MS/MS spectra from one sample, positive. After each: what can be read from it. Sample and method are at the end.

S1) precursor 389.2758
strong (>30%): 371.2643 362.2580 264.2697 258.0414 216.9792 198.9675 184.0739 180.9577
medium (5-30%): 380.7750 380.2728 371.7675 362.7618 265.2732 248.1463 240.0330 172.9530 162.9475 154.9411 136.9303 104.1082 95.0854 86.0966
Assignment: Precursor loses H2O to 371.2643. Elutes at 7.3 min.

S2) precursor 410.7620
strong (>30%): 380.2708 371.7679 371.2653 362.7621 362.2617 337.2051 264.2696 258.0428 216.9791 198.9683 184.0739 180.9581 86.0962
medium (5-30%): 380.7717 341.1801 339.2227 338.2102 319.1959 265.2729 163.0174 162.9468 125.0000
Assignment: Not annotated. Elutes at 7.3 min.

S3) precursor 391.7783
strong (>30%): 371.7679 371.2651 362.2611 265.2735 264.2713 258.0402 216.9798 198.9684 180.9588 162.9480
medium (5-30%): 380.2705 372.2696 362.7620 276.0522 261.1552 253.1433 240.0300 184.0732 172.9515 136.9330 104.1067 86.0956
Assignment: Not annotated. Elutes at 7.1 min.

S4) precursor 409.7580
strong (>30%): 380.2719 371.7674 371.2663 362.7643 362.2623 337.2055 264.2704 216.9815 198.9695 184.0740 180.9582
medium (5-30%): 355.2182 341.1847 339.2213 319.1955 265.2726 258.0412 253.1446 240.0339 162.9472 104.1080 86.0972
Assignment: No confident match or formula. Elutes at 7.3 min.

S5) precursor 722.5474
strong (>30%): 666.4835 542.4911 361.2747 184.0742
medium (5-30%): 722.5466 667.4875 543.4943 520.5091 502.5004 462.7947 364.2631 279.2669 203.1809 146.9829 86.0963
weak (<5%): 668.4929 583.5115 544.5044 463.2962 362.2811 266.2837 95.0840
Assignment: Precursor loses C4H8 to 666.4835. Elutes at 7.4 min.

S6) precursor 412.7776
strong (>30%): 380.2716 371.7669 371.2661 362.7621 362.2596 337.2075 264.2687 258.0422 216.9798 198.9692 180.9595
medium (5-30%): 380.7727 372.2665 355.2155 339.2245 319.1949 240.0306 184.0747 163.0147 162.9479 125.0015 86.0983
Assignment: Not annotated. Elutes at 7.1 min.

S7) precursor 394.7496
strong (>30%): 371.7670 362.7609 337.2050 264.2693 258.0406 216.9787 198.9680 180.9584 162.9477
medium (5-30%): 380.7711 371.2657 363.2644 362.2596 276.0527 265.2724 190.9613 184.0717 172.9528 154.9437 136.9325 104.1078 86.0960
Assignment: Unknown. Elutes at 7.2 min.

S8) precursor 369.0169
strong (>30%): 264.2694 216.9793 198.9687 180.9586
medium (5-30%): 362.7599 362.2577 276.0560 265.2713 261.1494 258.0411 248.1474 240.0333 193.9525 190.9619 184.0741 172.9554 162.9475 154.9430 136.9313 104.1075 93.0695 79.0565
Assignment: Not annotated. Elutes at 7.2 min.

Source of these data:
Species: Mus musculus
Acquired on: impact
Preparation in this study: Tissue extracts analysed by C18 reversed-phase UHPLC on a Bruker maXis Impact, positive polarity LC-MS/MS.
Material: vagina
Treatment: GBS colonization
Method: C18 RP-UHPLC positive maXis Impact
Accession: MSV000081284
